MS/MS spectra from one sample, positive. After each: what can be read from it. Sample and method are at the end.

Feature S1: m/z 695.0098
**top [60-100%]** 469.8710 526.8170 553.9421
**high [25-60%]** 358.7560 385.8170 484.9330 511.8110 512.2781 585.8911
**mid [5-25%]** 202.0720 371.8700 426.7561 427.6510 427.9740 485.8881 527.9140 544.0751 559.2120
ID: Likely inorganic or metal-containing ion. Estimated probability 0.65. Retention time: 1713 s.

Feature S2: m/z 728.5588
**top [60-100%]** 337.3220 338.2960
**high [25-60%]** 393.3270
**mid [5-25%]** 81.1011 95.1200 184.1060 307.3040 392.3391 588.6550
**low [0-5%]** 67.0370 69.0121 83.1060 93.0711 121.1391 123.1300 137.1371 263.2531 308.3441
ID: Composition C41H79NO7P+; not identified further. Class: Glycerophospholipids. This scan alone may not settle the call. Estimated probability 0.97. Retention time: 1714 s.

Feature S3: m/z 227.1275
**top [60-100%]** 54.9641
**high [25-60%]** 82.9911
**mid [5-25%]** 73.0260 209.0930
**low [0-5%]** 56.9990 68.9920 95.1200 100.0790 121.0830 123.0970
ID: Composition C12H19O4+; not identified further. This scan alone may not settle the call. Much of the strong signal is not assigned to this ion. Retention time: 1714 s.

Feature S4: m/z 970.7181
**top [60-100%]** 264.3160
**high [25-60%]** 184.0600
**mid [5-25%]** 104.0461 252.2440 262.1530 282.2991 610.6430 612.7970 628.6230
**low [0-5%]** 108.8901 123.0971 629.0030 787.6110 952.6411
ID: Composition C54H100NO13+; not identified further. This scan alone may not settle the call. Much of the strong signal is not assigned to this ion. Retention time: 1714 s.

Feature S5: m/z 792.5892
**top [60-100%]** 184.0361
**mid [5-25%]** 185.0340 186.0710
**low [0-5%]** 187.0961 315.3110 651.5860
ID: Tentatively the lipid PC O-38:6 (C46H82NO7P, [M+H]+). Estimated probability 0.69. Retention time: 1714 s.
Annotated peaks: 184.0361: C4H11NO5P+

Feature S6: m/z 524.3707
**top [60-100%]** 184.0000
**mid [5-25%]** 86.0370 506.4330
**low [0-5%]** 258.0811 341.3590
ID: Best ion formula, uncertain: C26H55NO7P+. Class: Glycerophospholipids. Estimated probability 0.86. Retention time: 1714 s.
Annotated peaks: 184.0000: C3H7NO6P+

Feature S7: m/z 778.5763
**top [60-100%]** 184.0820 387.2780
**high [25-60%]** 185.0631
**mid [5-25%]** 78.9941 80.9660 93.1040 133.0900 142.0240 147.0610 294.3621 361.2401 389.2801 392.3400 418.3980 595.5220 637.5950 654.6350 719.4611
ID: Composition C45H81NO7P+; not identified further. This scan alone may not settle the call. Retention time: 1714 s.

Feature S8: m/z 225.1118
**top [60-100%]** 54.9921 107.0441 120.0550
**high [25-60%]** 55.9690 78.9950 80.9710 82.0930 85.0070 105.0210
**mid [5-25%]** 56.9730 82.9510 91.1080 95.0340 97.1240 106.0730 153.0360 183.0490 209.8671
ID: Best ion formula, uncertain: C12H17O4+. This scan alone may not settle the call. Much of the strong signal is not assigned to this ion. Retention time: 1714 s.

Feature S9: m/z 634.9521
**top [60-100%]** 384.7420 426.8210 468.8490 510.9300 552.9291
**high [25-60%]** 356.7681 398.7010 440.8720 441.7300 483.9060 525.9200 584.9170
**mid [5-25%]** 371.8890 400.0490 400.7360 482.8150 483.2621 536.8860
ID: Likely inorganic or metal-containing ion. Estimated probability 0.65. Retention time: 1714 s.

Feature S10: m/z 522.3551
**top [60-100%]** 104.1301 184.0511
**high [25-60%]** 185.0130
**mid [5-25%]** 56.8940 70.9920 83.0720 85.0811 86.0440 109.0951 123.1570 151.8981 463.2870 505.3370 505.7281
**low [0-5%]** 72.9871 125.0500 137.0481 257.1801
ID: Composition C26H53NO7P+; not identified further. This scan alone may not settle the call. Much of the strong signal is not assigned to this ion. Retention time: 1715 s.

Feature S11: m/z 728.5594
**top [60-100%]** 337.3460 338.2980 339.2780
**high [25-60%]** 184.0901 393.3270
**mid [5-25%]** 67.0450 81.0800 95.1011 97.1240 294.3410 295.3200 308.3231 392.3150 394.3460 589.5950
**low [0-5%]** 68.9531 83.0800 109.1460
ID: Composition C41H79NO7P+; not identified further. This scan alone may not settle the call. Retention time: 1715 s.

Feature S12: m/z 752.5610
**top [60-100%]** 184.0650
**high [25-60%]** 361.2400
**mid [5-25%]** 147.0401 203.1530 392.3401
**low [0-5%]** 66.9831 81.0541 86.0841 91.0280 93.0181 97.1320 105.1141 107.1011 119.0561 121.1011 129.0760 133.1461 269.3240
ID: Best ion formula, uncertain: C43H79NO7P+. Class: Glycerophospholipids. This scan alone may not settle the call. Estimated probability 0.87. Retention time: 1715 s.
Annotated peaks: 361.2400: C25H31NO+•

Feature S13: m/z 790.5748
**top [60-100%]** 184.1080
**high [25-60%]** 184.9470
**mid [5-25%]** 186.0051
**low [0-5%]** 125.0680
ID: Likely the lipid PC O-38:7 (C46H81NO7P, [M]+). Estimated probability 0.72. Retention time: 1715 s.

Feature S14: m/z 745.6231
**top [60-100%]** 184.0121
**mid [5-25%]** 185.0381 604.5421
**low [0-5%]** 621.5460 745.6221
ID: Best ion formula, uncertain: C42H86N2O6P+. Estimated probability 0.66. Retention time: 1715 s.
Annotated peaks: 604.5421: C35H75NO4P+ | 745.6221: C42H86N2O6P+ precursor

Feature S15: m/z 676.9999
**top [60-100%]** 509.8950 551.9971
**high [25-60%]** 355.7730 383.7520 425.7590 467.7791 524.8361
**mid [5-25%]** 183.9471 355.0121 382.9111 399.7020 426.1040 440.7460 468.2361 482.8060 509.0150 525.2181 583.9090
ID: Likely inorganic or metal-containing ion. Estimated probability 0.65. Retention time: 1715 s.

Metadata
Sample origin: Homo sapiens
MS platform: Orbitrap Eclipse
Material: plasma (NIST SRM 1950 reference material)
Method: MS/MS in quadrupole linear ion trap
Dataset: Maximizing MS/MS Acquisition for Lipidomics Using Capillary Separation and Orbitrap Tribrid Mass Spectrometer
